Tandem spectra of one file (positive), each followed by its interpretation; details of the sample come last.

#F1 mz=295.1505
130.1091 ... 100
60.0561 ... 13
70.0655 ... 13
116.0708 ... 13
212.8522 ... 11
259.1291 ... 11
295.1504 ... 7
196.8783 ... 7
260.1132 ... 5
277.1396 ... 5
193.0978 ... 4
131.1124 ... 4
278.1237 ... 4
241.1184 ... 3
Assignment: Tentative composition C11H23N2O7+. The call may need more than this one scan. Eluted at 14 s.

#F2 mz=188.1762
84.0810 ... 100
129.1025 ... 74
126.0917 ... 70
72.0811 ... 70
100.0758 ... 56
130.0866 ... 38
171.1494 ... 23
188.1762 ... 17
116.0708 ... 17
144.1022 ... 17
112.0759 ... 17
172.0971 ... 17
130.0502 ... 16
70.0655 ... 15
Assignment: [M+H]+ of C9H21N3O; best candidate, uncertain: N1-Acetylspermidine, CC(=O)NCCCNCCCCN. Eluted at 15 s.
Peaks:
70.0655 C4H8N+
72.0811 C4H10N+
84.0810 C5H10N+
100.0758 C5H10NO+
129.1025 C6H13N2O+
171.1494 C9H19N2O+
188.1762 C9H22N3O+ precursor
Candidates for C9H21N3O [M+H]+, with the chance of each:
N1-Acetylspermidine, CC(=O)NCCCNCCCCN, p=0.65
N8-Acetylspermidine, CC(=O)NCCCCNCCCN, p=0.03
other, p=0.32

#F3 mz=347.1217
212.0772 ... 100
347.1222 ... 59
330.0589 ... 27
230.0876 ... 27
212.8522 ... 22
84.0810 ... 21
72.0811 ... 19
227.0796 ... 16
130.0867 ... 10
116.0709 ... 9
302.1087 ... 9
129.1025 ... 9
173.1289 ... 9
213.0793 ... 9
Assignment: Tentative composition C12H24KN2O7+. This ion alone may not settle the call. Eluted at 15 s.
Peaks:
72.0811 C4H10N+
84.0810 C5H10N+
116.0709 C5H10NO2+
129.1025 C6H13N2O+
130.0867 C6H12NO2+
173.1289 C8H17N2O2+
212.0772 C6H14NO7+
227.0796 C8H16KN2O3+
347.1222 C12H24KN2O7+ precursor

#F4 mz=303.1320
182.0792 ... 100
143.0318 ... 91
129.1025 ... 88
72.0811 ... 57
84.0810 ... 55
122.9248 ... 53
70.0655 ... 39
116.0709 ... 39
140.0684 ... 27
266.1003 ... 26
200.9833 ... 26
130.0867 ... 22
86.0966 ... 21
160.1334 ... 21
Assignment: Small ions: 160.1334 C8H18NO2+, 130.0867 C6H12NO2+, 129.1025 C6H13N2O+, 116.0709 C5H10NO2+, 86.0966 C5H12N+, 84.0810 C5H10N+, 72.0811 C4H10N+, 70.0655 C4H8N+. Often a marker: 86.0966 (leucine or isoleucine immonium), 84.0810 (lysine or pipecolate immonium), 70.0655 (proline immonium); isomers are possible. No confident formula. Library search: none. Eluted at 16 s.

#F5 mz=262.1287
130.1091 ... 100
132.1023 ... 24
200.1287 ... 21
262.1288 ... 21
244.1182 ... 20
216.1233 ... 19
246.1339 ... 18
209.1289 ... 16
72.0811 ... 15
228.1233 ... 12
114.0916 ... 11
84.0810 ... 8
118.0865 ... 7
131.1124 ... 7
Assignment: Tentative composition C11H20NO6+. Eluted at 20 s.

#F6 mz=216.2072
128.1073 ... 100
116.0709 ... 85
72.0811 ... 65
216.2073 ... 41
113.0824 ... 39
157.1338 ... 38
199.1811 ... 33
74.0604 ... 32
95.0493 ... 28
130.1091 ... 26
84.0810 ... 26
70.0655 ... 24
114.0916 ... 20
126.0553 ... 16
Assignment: C11H26N3O+; most likely C11H25N3O as [M+H]+. No structure assigned. Eluted at 20 s.
Peaks:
70.0655 C4H8N+
72.0811 C4H10N+
74.0604 C3H8NO+
84.0810 C5H10N+
95.0493 C6H7O+
114.0916 C6H12NO+
128.1073 C7H14NO+
157.1338 C8H17N2O+
199.1811 C11H23N2O+
216.2073 C11H26N3O+ precursor

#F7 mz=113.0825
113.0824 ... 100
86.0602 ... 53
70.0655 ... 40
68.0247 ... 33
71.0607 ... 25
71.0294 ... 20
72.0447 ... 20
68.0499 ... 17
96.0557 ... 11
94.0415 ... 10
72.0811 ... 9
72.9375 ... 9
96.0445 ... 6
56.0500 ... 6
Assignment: C4H9N4+; most likely C4H8N4 as [M+H]+. No structure assigned. Eluted at 20 s.

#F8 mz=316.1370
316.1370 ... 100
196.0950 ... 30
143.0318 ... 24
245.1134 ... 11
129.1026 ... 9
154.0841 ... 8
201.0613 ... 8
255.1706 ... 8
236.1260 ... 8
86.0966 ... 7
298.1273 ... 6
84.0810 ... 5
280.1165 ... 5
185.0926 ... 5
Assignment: Tentative composition C12H23NNaO7+. Eluted at 23 s.
Peaks:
84.0810 C5H10N+
86.0966 C5H12N+
143.0318 C4H8NaO4+
154.0841 C6H13NNaO2+
196.0950 C8H15NNaO3+
236.1260 C11H19NNaO3+
298.1273 C12H21NNaO6+
316.1370 C12H23NNaO7+ precursor

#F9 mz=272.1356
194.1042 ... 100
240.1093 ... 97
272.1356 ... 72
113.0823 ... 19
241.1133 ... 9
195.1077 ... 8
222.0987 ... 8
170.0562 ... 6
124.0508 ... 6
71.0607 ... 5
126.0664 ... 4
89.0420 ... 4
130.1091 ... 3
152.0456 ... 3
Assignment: C10H18N5O4+; most likely C10H17N5O4 as [M+H]+. No structure assigned. Eluted at 23 s.
Peaks:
71.0607 C3H7N2+
113.0823 C4H9N4+
124.0508 C5H6N3O+
126.0664 C5H8N3O+
170.0562 C6H8N3O3+
194.1042 C8H12N5O+
222.0987 C9H12N5O2+
240.1093 C9H14N5O3+
272.1356 C10H18N5O4+ precursor

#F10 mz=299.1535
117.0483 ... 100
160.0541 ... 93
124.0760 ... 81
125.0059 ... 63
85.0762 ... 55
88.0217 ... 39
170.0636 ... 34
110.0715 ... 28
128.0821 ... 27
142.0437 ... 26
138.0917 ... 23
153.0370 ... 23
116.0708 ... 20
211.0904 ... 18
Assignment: C13H23N4O2S+; most likely C13H22N4O2S as [M+H]+. No structure assigned. Class: Organonitrogen compounds. Eluted at 24 s.
Peaks:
85.0762 C4H9N2+
88.0217 C3H6NS+
110.0715 C5H8N3+
116.0708 C5H10NO2+
117.0483 C4H9N2S+
124.0760 C7H10NO+
125.0059 C6H5OS+
128.0821 C5H10N3O+
138.0917 C8H12NO+
142.0437 C5H8N3S+
153.0370 C8H9OS+
160.0541 C5H10N3OS+
170.0636 C8H12NOS+
211.0904 C10H15N2OS+

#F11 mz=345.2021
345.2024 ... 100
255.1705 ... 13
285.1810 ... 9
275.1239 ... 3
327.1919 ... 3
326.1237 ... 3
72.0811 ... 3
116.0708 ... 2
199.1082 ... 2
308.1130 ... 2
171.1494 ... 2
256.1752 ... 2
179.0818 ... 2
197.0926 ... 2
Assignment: Losses from the precursor: H2O to 327.1919, C2H4O2 to 285.1810. Candidate ion formulas, none certain: C16H29N2O6+ (78% of fragment height). Top candidate: [M+H]+ of C16H28N2O6. Assuming C16H29N2O6+: main product ions: 327.1919 C16H27N2O5+, 285.1810 C14H25N2O4+, 275.1239 C11H19N2O6+, 255.1705 C13H23N2O3+, 199.1082 C9H15N2O3+, 197.0926 C9H13N2O3+, 179.0818 C9H11N2O2+, 171.1494 C9H19N2O+, 116.0708 C5H10NO2+, 72.0811 C4H10N+. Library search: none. Eluted at 25 s.

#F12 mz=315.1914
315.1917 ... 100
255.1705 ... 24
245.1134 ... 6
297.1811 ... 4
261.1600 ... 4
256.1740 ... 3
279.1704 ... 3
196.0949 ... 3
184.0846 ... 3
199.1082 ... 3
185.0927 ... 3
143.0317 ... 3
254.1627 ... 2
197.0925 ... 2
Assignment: C15H27N2O5+; most likely C15H26N2O5 as [M+H]+. No structure assigned. A better scan would help confirm this. Eluted at 25 s.
Peaks:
184.0846 C8H12N2O3+•
185.0927 C8H13N2O3+
197.0925 C9H13N2O3+
199.1082 C9H15N2O3+
245.1134 C10H17N2O5+
255.1705 C13H23N2O3+
261.1600 C15H21N2O2+
279.1704 C15H23N2O3+
297.1811 C15H25N2O4+
315.1917 C15H27N2O5+ precursor

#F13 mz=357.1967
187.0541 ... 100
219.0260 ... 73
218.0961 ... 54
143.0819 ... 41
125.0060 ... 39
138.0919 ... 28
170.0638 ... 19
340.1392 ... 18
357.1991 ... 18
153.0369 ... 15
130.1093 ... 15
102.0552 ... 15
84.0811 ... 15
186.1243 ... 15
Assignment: Small ions: 143.0819 C6H11N2O2+, 138.0919 C8H12NO+, 102.0552 C4H8NO2+, 84.0811 C5H10N+. No confident formula. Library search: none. Eluted at 26 s.

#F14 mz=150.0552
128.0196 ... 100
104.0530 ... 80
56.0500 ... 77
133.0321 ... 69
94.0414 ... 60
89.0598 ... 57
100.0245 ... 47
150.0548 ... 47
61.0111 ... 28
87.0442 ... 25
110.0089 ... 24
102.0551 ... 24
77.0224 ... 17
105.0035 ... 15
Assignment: Tentative composition C8H8NO2+. This ion alone may not settle the call. Eluted at 27 s.

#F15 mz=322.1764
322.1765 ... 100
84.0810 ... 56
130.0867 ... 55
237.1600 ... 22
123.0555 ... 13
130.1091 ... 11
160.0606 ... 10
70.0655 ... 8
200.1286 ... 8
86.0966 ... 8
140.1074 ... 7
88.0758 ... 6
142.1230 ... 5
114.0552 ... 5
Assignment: Small ions: 142.1230 C8H16NO+, 140.1074 C8H14NO+, 130.0867 C6H12NO2+, 123.0555 C6H7N2O+, 114.0552 C5H8NO2+, 88.0758 C4H10NO+, 86.0966 C5H12N+, 84.0810 C5H10N+, 70.0655 C4H8N+. Often a marker: 84.0810 (lysine or pipecolate immonium), 70.0655 (proline immonium); isomers are possible. Candidate ion formulas, none certain: C16H24N3O4+ (85% of fragment height). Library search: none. Eluted at 27 s.

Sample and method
Source: Homo sapiens
Mass spectrometer: Q Exactive
Study design: Untargeted LC-MS metabolomics of human stool samples from an Alzheimer's disease research center cohort.
Material: stool
Study: U19 Stanford ADRC Samples
Repository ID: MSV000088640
